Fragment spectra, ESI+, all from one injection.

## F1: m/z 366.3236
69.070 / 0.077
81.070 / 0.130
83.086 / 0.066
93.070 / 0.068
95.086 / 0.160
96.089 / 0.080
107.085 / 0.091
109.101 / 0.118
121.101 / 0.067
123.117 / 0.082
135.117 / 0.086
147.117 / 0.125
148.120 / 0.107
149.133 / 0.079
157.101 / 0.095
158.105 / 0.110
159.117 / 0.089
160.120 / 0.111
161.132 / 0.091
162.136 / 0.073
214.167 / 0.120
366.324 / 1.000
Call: Ion C27H41+, likely [M+H-2H2O]+ of C27H44O2; structure open. Class: Steroids and steroid derivatives. The selected precursor is its M+1 isotope peak. Estimated probability 0.75. Retention 7.7 min.

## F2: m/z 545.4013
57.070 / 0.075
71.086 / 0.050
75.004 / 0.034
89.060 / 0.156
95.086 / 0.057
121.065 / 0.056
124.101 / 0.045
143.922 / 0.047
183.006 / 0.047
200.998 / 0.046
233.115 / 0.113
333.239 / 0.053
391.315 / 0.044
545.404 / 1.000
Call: Tentatively CCCCCCCCCCCCCCOCCOCCOCCOCCOCCOCCOCCO or a related isomer (C28H58O8, [M+Na]+). This ion alone may not settle the call. Estimated probability 0.52. Retention 7.9 min.
Peak assignments: 57.070 C4H9+; 71.086 C5H11+; 95.086 C7H11+; 121.065 C8H9O+; 545.404 C28H58NaO8+ (precursor)

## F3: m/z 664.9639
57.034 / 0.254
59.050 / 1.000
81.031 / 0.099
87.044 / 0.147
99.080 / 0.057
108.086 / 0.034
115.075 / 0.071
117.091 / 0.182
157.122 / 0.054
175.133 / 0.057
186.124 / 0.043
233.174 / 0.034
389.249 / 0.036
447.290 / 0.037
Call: Low-mass fragments fit 157.122 C9H17O2+, 117.091 C6H13O2+, 115.075 C6H11O2+, 99.080 C6H11O+, 87.044 C4H7O2+, 59.050 C3H7O+, 57.034 C3H5O+. Retention 11.2 min.

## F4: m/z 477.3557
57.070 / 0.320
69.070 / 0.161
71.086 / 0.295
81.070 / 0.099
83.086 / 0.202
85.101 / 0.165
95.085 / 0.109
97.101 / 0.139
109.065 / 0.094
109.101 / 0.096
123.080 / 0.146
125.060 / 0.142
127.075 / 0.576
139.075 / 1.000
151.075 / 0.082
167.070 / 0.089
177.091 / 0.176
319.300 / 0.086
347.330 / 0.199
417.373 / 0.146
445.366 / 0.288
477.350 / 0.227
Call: Low-mass fragments fit 167.070 C9H11O3+, 151.075 C9H11O2+, 127.075 C7H11O2+, 125.060 C7H9O2+, 123.080 C8H11O+, 109.101 C8H13+, 109.065 C7H9O+, 97.101 C7H13+, 95.085 C7H11+, 85.101 C6H13+, 83.086 C6H11+, 81.070 C6H9+, 71.086 C5H11+, 69.070 C5H9+, 57.070 C4H9+. Candidate ion formulas, none certain: C29H49O5+, score 0.49. Retention 9.0 min.

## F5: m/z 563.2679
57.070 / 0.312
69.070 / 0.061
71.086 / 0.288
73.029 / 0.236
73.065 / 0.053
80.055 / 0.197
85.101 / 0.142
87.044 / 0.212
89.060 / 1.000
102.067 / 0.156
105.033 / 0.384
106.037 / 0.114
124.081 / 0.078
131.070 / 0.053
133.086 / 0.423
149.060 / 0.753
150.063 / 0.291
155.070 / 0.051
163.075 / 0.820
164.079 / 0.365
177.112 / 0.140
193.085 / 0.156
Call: Ion C29H40NO10+, likely [M+NH4]+ of C29H36O10; structure open. Class: Benzene and substituted derivatives. The selected precursor is its M+1 isotope peak. Estimated probability 0.84. Retention 6.9 min.

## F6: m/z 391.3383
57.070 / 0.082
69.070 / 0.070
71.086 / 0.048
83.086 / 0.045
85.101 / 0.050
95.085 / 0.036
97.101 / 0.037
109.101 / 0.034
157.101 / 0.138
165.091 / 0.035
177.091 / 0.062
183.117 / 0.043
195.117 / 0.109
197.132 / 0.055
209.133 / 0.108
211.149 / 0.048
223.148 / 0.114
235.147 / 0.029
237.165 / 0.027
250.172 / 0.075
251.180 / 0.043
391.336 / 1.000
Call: Low-mass fragments fit 165.091 C10H13O2+, 157.101 C12H13+, 109.101 C8H13+, 97.101 C7H13+, 95.085 C7H11+, 85.101 C6H13+, 83.086 C6H11+, 71.086 C5H11+, 69.070 C5H9+, 57.070 C4H9+. Retention 8.4 min.

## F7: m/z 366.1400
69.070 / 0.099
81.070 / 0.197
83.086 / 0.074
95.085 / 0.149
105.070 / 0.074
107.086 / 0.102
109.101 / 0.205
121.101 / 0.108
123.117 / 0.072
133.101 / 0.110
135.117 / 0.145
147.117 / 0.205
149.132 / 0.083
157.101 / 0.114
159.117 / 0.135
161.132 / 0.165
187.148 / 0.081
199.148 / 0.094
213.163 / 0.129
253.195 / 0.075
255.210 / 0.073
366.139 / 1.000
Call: Candidate ion formulas, none certain: C14H24NO10+, score 0.72; C18H25ClN3OS+, score 0.24. Assuming C14H24NO10+: fragment formulas: 161.132 C12H17+, 159.117 C12H15+, 157.101 C12H13+, 149.132 C11H17+, 147.117 C11H15+, 135.117 C10H15+, 133.101 C10H13+, 123.117 C9H15+, 121.101 C9H13+, 109.101 C8H13+, 107.086 C8H11+, 105.070 C8H9+, 95.085 C7H11+, 83.086 C6H11+, 81.070 C6H9+, 69.070 C5H9+. Retention 7.7 min.

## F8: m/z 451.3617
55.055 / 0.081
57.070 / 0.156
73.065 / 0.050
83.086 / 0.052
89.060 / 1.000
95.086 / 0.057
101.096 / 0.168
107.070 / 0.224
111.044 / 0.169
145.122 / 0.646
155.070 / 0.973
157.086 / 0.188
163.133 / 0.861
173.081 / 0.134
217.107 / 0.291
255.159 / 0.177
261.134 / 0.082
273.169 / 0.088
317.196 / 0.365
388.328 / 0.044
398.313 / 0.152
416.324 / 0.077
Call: Low-mass fragments fit 173.081 C8H13O4+, 163.133 C8H19O3+, 157.086 C8H13O3+, 155.070 C8H11O3+, 145.122 C8H17O2+, 111.044 C6H7O2+, 107.070 C4H11O3+, 101.096 C6H13O+, 95.086 C7H11+, 89.060 C4H9O2+, 83.086 C6H11+, 57.070 C4H9+, 55.055 C4H7+. Candidate ion formulas, none certain: C24H51O7+, score 0.28. Retention 6.4 min.

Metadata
Source given for the study: environmental samples
Mass spectrometer: Q Exactive
Method: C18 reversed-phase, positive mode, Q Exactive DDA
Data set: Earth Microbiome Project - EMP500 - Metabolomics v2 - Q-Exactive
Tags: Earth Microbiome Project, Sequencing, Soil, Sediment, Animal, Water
